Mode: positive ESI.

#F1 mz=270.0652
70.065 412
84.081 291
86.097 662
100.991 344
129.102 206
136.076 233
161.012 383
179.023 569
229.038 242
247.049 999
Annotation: By mass alone: 86.097 C5H12N+, 84.081 C5H10N+, 70.065 C4H8N+. Commonly read as 86.097 (leucine or isoleucine immonium), 84.081 (lysine or pipecolate immonium), 70.065 (proline immonium), though other structures fit. No confident formula. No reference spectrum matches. Elutes at 1.7 min.

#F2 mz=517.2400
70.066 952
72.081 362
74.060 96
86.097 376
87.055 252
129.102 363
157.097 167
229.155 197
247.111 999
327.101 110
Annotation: By mass alone: 87.055 C3H7N2O+, 86.097 C5H12N+, 74.060 C3H8NO+, 72.081 C4H10N+, 70.066 C4H8N+. Commonly read as 86.097 (leucine or isoleucine immonium), 70.066 (proline immonium), though other structures fit. Tentative formulas, best first: C23H37N2O11+ (score 0.10, explains 93%). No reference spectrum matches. Elutes at 1.8 min.

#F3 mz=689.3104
115.086 535 C5H11N2O+
129.066 999 C5H9N2O2+
141.066 688 C6H9N2O2+
143.082 795 C6H11N2O2+
173.056 481 C6H9N2O4+
187.071 816 C7H11N2O4+
244.093 546
258.108 604
359.118 454
385.135 474
Annotation: Ion C27H45N8O13+, likely [M+H]+ of C27H44N8O13; structure open. Estimated probability 0.87. Elutes at 1.8 min.

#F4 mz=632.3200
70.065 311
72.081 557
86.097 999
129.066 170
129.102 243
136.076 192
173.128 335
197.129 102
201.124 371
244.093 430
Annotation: By mass alone: 129.066 C5H9N2O2+, 86.097 C5H12N+, 72.081 C4H10N+, 70.065 C4H8N+. Commonly read as 86.097 (leucine or isoleucine immonium), 70.065 (proline immonium), though other structures fit. No confident formula. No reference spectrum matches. Elutes at 1.9 min.

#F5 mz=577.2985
70.065 992 C4H8N+
72.081 243 C4H10N+
86.097 731 C5H12N+
87.055 240 C3H7N2O+
136.076 114 C8H10NO+
157.133 127 C8H17N2O+
185.128 205 C9H17N2O2+
279.134 999
280.137 108
299.170 125
Annotation: Ion C27H41N6O8+, likely [M+H]+ of C27H40N6O8; structure open. Estimated probability 0.79. Elutes at 1.9 min.
Candidates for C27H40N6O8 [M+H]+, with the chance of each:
  CC(C)CC(NC(=O)C(C)N)C(=O)NC(CC(N)=O)C(=O)N1CCCC1C(=O)NC(Cc1ccc(O)cc1)C(=O)O (in silico): 11%
  other: 89%

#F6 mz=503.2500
70.066 387 C4H8N+
72.081 620 C4H10N+
74.060 156 C3H8NO+
84.045 147 C4H6NO+
84.081 174 C5H10N+
86.097 999 C5H12N+
120.081 165 C8H10N+
129.102 251 C6H13N2O+
143.118 125 C7H15N2O+
173.129 136 C8H17N2O2+
Annotation: Best ion formula, uncertain: C20H35N6O9+. Estimated probability 0.69. Elutes at 2.1 min.

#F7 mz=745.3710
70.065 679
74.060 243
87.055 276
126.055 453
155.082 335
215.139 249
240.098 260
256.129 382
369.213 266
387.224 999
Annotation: By mass alone: 87.055 C3H7N2O+, 74.060 C3H8NO+, 70.065 C4H8N+. Commonly read as 70.065 (proline immonium), though other structures fit. No confident formula. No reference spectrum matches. Elutes at 2.2 min.

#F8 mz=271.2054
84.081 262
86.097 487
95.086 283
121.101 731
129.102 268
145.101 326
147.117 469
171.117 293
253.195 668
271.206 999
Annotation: Precursor loses H2O to 253.195. By mass alone: 171.117 C13H15+, 147.117 C11H15+, 145.101 C11H13+, 121.101 C9H13+, 95.086 C7H11+. No confident formula. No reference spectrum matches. Elutes at 2.5 min.

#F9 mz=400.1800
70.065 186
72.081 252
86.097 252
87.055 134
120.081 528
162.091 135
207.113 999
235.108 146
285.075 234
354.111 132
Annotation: By mass alone: 120.081 C8H10N+, 87.055 C3H7N2O+, 86.097 C5H12N+, 72.081 C4H10N+, 70.065 C4H8N+. Commonly read as 120.081 (phenylalanine immonium), 86.097 (leucine or isoleucine immonium), 70.065 (proline immonium), though other structures fit. No confident formula. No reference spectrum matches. Elutes at 2.6 min.

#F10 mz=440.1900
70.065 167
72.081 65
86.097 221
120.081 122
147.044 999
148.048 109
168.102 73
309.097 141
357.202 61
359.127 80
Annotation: By mass alone: 120.081 C8H10N+, 86.097 C5H12N+, 72.081 C4H10N+, 70.065 C4H8N+. Commonly read as 86.097 (leucine or isoleucine immonium), 70.065 (proline immonium), though other structures fit. No confident formula. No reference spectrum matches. Elutes at 2.7 min.

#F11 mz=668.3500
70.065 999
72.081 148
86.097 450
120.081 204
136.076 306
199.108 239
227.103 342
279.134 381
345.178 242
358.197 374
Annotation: By mass alone: 120.081 C8H10N+, 86.097 C5H12N+, 72.081 C4H10N+, 70.065 C4H8N+. Commonly read as 120.081 (phenylalanine immonium), 86.097 (leucine or isoleucine immonium), 70.065 (proline immonium), though other structures fit. No confident formula. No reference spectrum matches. Elutes at 2.8 min.

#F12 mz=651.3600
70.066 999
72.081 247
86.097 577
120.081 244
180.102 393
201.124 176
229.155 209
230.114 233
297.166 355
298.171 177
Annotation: By mass alone: 120.081 C8H10N+, 86.097 C5H12N+, 72.081 C4H10N+, 70.066 C4H8N+. Commonly read as 120.081 (phenylalanine immonium), 86.097 (leucine or isoleucine immonium), 70.066 (proline immonium), though other structures fit. No confident formula. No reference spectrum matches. Elutes at 3.2 min.

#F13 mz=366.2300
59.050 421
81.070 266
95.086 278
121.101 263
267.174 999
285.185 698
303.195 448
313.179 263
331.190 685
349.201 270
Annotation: Tentative formulas, best first: C20H32NO5+ (score 0.54, explains 96%). Top candidate: [M+NH4]+ of C20H28O5. Under C20H32NO5+: main product ions: 349.201 C20H29O5+, 331.190 C20H27O4+, 313.179 C20H25O3+, 303.195 C19H27O3+, 285.185 C19H25O2+, 267.174 C19H23O+, 121.101 C9H13+, 95.086 C7H11+, 81.070 C6H9+, 59.050 C3H7O+. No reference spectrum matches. Elutes at 3.3 min.

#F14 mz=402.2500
81.070 149 C6H9+
95.086 150 C7H11+
107.086 155 C8H11+
121.101 144 C9H13+
147.117 164 C11H15+
248.201 184 C16H26NO+
254.211 171 C15H28NO2+
266.211 999 C16H28NO2+
267.215 185
336.217 155 C19H30NO4+
Annotation: Best ion formula, uncertain: C20H36NO7+. Another ion of the same compound would help confirm this. Estimated probability 0.53. Elutes at 3.6 min.

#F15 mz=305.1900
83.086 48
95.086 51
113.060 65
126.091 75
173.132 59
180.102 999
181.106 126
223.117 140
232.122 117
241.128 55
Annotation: By mass alone: 173.132 C13H17+, 95.086 C7H11+. No confident formula. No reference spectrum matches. Elutes at 4.3 min.

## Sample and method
Organism or sample type: Rattus norvegicus
Instrument: Q Exactive
Preparation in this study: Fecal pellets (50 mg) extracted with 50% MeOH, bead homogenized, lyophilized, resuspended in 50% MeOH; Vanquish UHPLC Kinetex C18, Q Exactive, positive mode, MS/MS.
Material: feces
Title: ONR RatStudy
Repository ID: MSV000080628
